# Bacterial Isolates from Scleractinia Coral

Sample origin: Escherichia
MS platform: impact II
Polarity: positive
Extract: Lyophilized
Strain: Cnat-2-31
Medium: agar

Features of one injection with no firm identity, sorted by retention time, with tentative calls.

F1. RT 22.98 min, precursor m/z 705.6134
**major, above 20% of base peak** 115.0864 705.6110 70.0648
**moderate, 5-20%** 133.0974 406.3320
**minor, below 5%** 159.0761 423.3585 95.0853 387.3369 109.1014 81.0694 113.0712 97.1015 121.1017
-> C43H81N2O5+; most likely C43H80N2O5 as [M+H]+. No structure assigned. (p = 0.99).
Peak assignments: 705.6110 C43H81N2O5+ precursor | 406.3320 C25H44NO3+ | 159.0761 C6H11N2O3+ | 133.0974 C5H13N2O2+ | 115.0864 C5H11N2O+ | 70.0648 C4H8N+
Ranked candidates for C43H80N2O5 [M+H]+: CCCCCCCCC=CCCCCCCCC(=O)OC(C=CCCCCCCCC)CCCCCCCCC(=O)NC(CCCN)C(=O)O 17% | CCCCCCCCC=CCCCCCCCC(=O)OC(CCCCCCCC=CCCCCCCCC)CC(=O)NC(CCCN)C(=O)O (in silico) 8% | CCCCCCC=CCC=CCCCCCCCCCC(=O)OC(CCCCCCCC)CCCCCCCC(=O)NC(CCCN)C(=O)O 4% | something else 71%

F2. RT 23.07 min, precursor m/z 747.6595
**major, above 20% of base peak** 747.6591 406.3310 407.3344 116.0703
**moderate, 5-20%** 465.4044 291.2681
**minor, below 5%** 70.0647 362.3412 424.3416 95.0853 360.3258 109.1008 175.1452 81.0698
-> Low-mass fragments fit 116.0703 C5H10NO2+, 70.0647 C4H8N+.

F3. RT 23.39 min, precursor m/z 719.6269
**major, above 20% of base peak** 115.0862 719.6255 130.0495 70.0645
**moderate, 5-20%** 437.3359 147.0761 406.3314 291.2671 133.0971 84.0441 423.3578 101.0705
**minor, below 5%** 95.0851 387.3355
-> C44H83N2O5+; most likely C44H82N2O5 as [M+H]+. No structure assigned. (p = 0.95).
Peak assignments: 719.6255 C44H83N2O5+ precursor | 437.3359 C25H45N2O4+ | 423.3578 C25H47N2O3+ | 406.3314 C25H44NO3+ | 387.3355 C25H43N2O+ | 291.2671 C20H35O+ | 147.0761 C5H11N2O3+ | 133.0971 C5H13N2O2+ | 130.0495 C5H8NO3+ | 115.0862 C5H11N2O+ | 101.0705 C4H9N2O+ | 95.0851 C7H11+ | 84.0441 C4H6NO+ | 70.0645 C4H8N+
Ranked candidates for C44H82N2O5 [M+H]+: CCCCCCCCC=CC(CCCCCCCCC(=O)NC(CCCN)C(=O)O)OC(=O)CCCCCCCC=CCCCCCCCCC 30% | CCCCCC=CCC=CCCCCCCCCCC(=O)OC(CCCCCCCCCC)CCCCCCCC(=O)NC(CCCN)C(=O)O 9% | something else 61%

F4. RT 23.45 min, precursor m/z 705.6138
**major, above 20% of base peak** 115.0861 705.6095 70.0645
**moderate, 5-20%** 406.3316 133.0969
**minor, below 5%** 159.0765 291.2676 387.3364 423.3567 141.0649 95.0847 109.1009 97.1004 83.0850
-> C43H81N2O5+; most likely C43H80N2O5 as [M+H]+. No structure assigned. (p = 0.99).
Peak assignments: 705.6095 C43H81N2O5+ precursor | 406.3316 C25H44NO3+ | 133.0969 C5H13N2O2+ | 115.0861 C5H11N2O+ | 70.0645 C4H8N+
Ranked candidates for C43H80N2O5 [M+H]+: CCCCCCCCC=CCCCCCCCC(=O)OC(C=CCCCCCCCC)CCCCCCCCC(=O)NC(CCCN)C(=O)O 17% | CCCCCCCCC=CCCCCCCCC(=O)OC(CCCCCCCC=CCCCCCCCC)CC(=O)NC(CCCN)C(=O)O (in silico) 8% | CCCCCCC=CCC=CCCCCCCCCCC(=O)OC(CCCCCCCC)CCCCCCCC(=O)NC(CCCN)C(=O)O 4% | something else 71%

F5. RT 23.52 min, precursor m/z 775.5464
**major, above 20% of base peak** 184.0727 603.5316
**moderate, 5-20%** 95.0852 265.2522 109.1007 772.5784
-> Low-mass fragments fit 109.1007 C8H13+, 95.0852 C7H11+.
